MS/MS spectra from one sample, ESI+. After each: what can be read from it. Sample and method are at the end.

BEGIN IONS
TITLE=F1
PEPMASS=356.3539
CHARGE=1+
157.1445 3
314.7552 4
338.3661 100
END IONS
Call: The ion is C22H46NO2+. Some main peaks are unassigned, so the spectrum may be mixed. tR 15.0 min.

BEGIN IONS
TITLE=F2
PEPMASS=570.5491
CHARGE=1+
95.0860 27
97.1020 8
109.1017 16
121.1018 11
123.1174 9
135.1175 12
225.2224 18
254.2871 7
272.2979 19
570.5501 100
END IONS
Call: Small ions: 135.1175 C10H15+, 123.1174 C9H15+, 121.1018 C9H13+, 109.1017 C8H13+, 95.0860 C7H11+. No confident formula. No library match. tR 16.2 min.

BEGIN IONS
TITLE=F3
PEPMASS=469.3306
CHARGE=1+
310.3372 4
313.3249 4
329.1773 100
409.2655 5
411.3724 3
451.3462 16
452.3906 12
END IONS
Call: Best ion formula, uncertain: C28H46NaO4+. A better scan would help confirm this. Some main peaks are unassigned, so the spectrum may be mixed. tR 15.1 min.

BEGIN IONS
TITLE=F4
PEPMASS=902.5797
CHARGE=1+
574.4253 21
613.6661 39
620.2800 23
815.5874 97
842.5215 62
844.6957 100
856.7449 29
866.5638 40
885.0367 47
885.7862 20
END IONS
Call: Best ion formula, uncertain: C47H85NO13P+. A better scan would help confirm this. tR 15.3 min.

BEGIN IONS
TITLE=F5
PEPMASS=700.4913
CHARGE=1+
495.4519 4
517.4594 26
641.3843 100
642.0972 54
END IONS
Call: Best ion formula, uncertain: C36H72NNaO8P+. A better scan would help confirm this. Some main peaks are unassigned, so the spectrum may be mixed. tR 16.1 min.

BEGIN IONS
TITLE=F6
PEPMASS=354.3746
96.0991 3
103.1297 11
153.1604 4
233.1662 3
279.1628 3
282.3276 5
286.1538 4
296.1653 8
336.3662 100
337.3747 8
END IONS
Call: Best ion formula, uncertain: C23H48NO+. A better scan would help confirm this. tR 15.0 min.

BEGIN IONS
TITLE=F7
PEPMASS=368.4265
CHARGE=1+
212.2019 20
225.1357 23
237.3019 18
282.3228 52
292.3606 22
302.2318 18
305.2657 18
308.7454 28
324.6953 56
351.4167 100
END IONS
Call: Best ion formula, uncertain: C25H54N+. Some main peaks are unassigned, so the spectrum may be mixed. tR 15.6 min.

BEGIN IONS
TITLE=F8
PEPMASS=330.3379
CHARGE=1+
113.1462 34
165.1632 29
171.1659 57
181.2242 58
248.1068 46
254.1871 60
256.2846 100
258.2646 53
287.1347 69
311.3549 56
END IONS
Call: Best ion formula, uncertain: C20H44NO2+. Some main peaks are unassigned, so the spectrum may be mixed. tR 15.5 min.

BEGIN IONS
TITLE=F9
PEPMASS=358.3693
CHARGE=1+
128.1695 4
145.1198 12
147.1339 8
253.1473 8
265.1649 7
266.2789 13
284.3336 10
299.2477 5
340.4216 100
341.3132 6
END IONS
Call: The ion is C22H48NO2+. tR 15.8 min.

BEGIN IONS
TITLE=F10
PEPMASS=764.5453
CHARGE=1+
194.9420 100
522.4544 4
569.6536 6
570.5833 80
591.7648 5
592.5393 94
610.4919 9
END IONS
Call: Best ion formula, uncertain: C40H79NO10P+. A better scan would help confirm this. tR 16.1 min.

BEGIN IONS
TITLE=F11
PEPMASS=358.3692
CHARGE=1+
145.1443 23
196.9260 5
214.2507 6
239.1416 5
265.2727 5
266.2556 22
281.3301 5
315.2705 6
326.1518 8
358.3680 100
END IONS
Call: Best ion formula, uncertain: C22H48NO2+. tR 15.3 min.

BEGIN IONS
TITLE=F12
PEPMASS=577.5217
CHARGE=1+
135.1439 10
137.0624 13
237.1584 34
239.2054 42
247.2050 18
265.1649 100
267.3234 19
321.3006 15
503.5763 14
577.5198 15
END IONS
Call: The ion is C37H69O4+. A better scan would help confirm this. Some main peaks are unassigned, so the spectrum may be mixed. tR 15.5 min.

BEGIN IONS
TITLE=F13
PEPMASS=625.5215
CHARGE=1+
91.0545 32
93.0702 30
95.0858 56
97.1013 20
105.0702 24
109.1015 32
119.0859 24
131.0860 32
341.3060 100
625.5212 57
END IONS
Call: Best ion formula, uncertain: C41H69O4+. tR 16.0 min.

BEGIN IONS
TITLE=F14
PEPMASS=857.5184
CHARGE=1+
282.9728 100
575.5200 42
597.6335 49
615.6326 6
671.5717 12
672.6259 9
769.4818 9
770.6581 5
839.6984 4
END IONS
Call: Likely the lipid PI 34:2 (C43H79O13P, [M+Na]+). A better scan would help confirm this. tR 15.2 min.

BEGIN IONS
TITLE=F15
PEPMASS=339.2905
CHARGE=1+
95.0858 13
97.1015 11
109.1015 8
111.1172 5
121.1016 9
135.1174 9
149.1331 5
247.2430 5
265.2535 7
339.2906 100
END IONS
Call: C21H39O3+; most likely C21H40O4 as [M+H-H2O]+. No structure assigned. tR 16.0 min.

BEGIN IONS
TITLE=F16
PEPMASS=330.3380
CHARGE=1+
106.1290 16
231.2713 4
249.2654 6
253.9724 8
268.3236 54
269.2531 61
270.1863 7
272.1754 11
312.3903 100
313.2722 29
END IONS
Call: Best ion formula, uncertain: C20H44NO2+. Some main peaks are unassigned, so the spectrum may be mixed. tR 15.2 min.

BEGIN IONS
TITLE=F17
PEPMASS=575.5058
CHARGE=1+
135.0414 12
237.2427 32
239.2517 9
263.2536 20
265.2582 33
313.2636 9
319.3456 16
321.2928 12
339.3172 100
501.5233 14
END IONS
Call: Best ion formula, uncertain: C37H67O4+. A better scan would help confirm this. Some main peaks are unassigned, so the spectrum may be mixed. tR 15.4 min.

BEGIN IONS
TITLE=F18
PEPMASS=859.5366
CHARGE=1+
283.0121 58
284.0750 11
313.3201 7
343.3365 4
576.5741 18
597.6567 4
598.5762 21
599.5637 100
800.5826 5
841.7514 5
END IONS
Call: Best ion formula, uncertain: C45H80O13P+. A better scan would help confirm this. tR 15.2 min.

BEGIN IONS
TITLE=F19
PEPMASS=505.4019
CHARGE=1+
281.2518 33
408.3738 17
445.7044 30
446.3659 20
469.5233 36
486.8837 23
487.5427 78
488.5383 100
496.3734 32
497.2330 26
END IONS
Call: Best ion formula, uncertain: C30H53N2O4+. A better scan would help confirm this. Some main peaks are unassigned, so the spectrum may be mixed. tR 15.4 min.

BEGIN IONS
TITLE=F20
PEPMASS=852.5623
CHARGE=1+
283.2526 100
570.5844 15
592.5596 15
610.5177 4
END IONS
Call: Best ion formula, uncertain: C43H83NO13P+. tR 15.8 min.

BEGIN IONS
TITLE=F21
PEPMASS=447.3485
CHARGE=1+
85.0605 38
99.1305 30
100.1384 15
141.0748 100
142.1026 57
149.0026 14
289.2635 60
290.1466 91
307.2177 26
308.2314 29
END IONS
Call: Best ion formula, uncertain: C28H47O4+. A better scan would help confirm this. Some main peaks are unassigned, so the spectrum may be mixed. tR 16.0 min.

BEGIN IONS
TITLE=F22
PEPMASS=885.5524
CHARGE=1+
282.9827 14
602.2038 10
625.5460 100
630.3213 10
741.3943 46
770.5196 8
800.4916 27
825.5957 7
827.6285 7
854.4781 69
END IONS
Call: Best ion formula, uncertain: C47H82O13P+. A better scan would help confirm this. tR 15.5 min.

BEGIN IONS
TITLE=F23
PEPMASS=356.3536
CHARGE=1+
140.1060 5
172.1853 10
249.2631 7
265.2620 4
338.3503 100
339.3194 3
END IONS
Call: Best ion formula, uncertain: C22H46NO2+. Some main peaks are unassigned, so the spectrum may be mixed. tR 15.7 min.

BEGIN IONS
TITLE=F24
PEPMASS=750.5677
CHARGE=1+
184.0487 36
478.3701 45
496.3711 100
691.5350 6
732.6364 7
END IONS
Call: Best ion formula, uncertain: C40H81NO9P+. A better scan would help confirm this. tR 15.3 min.

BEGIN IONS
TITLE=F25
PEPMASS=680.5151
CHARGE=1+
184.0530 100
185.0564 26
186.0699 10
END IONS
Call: Best ion formula, uncertain: C36H73NO8P+. The selected precursor is its M+2 isotope peak. tR 16.2 min.

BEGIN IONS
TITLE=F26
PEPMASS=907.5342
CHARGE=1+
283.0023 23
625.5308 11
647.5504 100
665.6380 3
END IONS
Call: C47H81NaO13P+; most likely C47H81O13P as [M+Na]+. No structure assigned. Likely class: Glycerophospholipids. A better scan would help confirm this. tR 15.3 min.

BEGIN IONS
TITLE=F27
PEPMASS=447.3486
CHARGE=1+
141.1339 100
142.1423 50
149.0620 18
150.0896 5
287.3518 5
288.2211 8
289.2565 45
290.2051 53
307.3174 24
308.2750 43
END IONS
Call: Best ion formula, uncertain: C28H47O4+. A better scan would help confirm this. Some main peaks are unassigned, so the spectrum may be mixed. tR 15.5 min.

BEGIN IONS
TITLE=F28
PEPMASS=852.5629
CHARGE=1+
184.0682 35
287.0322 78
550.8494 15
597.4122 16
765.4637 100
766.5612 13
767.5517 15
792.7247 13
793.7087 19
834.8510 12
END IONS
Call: Mass differences fit C3H2O3 to 766.5612. Best ion formula, uncertain: C43H83NO13P+. Another ion of the same compound would help confirm this. Some main peaks are unassigned, so the spectrum may be mixed. tR 15.2 min.

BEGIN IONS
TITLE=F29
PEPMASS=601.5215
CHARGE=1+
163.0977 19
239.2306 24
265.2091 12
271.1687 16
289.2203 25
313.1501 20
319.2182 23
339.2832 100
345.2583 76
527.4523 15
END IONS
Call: Best ion formula, uncertain: C39H69O4+. A better scan would help confirm this. Some main peaks are unassigned, so the spectrum may be mixed. tR 16.0 min.

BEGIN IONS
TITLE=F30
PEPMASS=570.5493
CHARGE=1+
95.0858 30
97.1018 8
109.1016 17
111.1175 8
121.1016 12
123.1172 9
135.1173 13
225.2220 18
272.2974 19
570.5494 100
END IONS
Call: Small ions: 135.1173 C10H15+, 123.1172 C9H15+, 121.1016 C9H13+, 109.1016 C8H13+, 95.0858 C7H11+. No confident formula. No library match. tR 15.6 min.

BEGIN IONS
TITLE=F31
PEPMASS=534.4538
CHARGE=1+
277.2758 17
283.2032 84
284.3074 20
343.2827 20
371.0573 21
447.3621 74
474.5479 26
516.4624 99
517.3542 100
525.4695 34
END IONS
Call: Best ion formula, uncertain: C33H60NO4+. A better scan would help confirm this. Some main peaks are unassigned, so the spectrum may be mixed. tR 15.7 min.

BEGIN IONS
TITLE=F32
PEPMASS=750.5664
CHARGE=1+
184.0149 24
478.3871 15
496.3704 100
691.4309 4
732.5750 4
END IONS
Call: Best ion formula, uncertain: C40H81NO9P+. A better scan would help confirm this. tR 16.0 min.

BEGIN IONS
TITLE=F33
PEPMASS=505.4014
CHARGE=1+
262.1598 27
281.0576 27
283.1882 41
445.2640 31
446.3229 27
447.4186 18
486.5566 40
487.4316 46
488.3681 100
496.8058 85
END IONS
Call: Best ion formula, uncertain: C30H53N2O4+. A better scan would help confirm this. tR 16.1 min.

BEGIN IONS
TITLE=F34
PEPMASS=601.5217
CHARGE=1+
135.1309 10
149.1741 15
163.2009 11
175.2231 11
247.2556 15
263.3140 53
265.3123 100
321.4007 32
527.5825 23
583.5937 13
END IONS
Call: Best ion formula, uncertain: C39H69O4+. A better scan would help confirm this. Some main peaks are unassigned, so the spectrum may be mixed. tR 15.6 min.

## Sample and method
Source: Homo sapiens
MS platform: LTQ Orbitrap Velos
Time: 48 h
Treatment: empty vector control (PLVX)
Material: cells
Strain: HEK293T
Title: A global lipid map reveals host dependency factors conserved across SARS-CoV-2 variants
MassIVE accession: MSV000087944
